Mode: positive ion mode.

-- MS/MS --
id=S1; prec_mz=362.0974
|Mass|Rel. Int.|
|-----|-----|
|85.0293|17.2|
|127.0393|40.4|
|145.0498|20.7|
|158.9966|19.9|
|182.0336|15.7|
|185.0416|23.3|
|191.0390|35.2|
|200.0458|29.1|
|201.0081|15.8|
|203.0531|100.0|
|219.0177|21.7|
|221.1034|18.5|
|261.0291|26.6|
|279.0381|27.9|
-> Mass differences fit C6H10O5 to 200.0458, C6H12O6 to 182.0336. By mass alone: 127.0393 C6H7O3+, 85.0293 C4H5O2+. No formula scored well. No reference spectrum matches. Observed at 0.4 min.

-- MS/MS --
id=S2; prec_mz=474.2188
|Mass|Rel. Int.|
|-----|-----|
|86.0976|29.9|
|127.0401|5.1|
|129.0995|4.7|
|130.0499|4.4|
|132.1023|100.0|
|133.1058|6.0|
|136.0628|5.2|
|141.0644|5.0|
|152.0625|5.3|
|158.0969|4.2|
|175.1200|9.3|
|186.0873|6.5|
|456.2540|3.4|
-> By mass alone: 132.1023 C6H14NO2+, 127.0401 C6H7O3+. No formula scored well. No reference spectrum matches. Observed at 0.4 min.

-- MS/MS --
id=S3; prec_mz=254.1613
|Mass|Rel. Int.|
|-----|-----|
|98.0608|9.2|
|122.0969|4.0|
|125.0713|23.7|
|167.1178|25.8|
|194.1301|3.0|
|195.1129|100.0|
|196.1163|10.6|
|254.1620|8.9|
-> Tentatively Verpacamide A, NC(N)=NCCCC1NC(=O)C2CCCN2C1=O or a related isomer (C11H19N5O2, [M+H]+). Likely class: Carboxylic acids and derivatives. Observed at 0.4 min.
Structure candidates for C11H19N5O2 [M+H]+, most likely first: 68% Verpacamide A, NC(N)=NCCCC1NC(=O)C2CCCN2C1=O | 32% other
Fragment ions: 98.0608: C5H8NO+ (loss of C6H12N4O) | 125.0713: C6H9N2O+ (loss of C5H11N3O) | 167.1178: C9H15N2O+ (loss of C2H5N3O) | 195.1129: C10H15N2O2+ (loss of CH5N3) | 254.1620: C11H20N5O2+ (precursor)

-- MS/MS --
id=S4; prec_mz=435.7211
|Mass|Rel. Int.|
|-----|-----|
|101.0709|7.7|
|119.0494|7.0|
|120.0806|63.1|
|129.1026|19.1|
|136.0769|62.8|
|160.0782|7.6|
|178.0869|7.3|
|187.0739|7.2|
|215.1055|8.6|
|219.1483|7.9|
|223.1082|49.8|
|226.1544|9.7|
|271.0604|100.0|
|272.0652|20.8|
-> By mass alone: 129.1026 C6H13N2O+, 120.0806 C8H10N+, 101.0709 C4H9N2O+. Possible markers: 120.0806 (phenylalanine immonium). No formula scored well. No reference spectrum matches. Observed at 3.1 min.

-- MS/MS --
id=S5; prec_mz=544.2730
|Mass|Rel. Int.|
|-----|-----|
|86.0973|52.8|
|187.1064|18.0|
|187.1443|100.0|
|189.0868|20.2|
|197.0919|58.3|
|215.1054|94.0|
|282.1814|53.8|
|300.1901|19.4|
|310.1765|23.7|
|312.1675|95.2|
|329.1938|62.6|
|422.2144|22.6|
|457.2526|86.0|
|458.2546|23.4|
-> By mass alone: 86.0973 C5H12N+. Possible markers: 86.0973 (leucine or isoleucine immonium). No formula scored well. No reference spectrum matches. Observed at 3.2 min.

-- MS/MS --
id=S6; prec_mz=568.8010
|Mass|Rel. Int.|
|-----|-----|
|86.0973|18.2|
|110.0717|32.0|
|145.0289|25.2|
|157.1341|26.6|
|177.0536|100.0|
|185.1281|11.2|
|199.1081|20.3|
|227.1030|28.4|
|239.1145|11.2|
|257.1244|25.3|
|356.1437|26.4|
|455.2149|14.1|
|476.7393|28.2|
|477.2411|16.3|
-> By mass alone: 157.1341 C8H17N2O+, 86.0973 C5H12N+. Possible markers: 86.0973 (leucine or isoleucine immonium). No formula scored well. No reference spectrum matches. Observed at 3.7 min.

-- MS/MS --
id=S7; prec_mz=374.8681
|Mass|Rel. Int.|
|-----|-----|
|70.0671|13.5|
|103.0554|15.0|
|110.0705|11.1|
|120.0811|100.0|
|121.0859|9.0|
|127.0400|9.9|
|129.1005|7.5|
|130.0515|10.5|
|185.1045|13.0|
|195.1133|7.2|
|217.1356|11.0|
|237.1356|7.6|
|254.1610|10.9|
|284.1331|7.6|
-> By mass alone: 127.0400 C6H7O3+, 120.0811 C8H10N+. Possible markers: 120.0811 (phenylalanine immonium). No formula scored well. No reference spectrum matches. Observed at 3.7 min.

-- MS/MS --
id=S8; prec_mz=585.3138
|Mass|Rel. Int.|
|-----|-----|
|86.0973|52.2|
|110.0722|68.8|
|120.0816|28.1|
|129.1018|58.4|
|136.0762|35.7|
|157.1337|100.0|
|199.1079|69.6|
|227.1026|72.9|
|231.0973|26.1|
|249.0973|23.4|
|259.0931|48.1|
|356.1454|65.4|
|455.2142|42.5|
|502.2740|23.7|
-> By mass alone: 136.0762 C8H10NO+, 120.0816 C8H10N+, 86.0973 C5H12N+. Possible markers: 136.0762 (tyrosine immonium), 120.0816 (phenylalanine immonium), 86.0973 (leucine or isoleucine immonium). No formula scored well. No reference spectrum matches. Observed at 4.1 min.

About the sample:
Source given for the study: food metagenome
Instrument: maXis
Preparation in this study: Standard global foodomics ethanol extraction; C18 reversed-phase UHPLC; Bruker maXis Impact QTOF, positive polarity LC-MS/MS.
Material: strawberry protein shake
Method: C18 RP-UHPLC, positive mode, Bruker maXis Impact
Extract: ethanol extraction
Beverage category: complex
Study: GFOP beverage
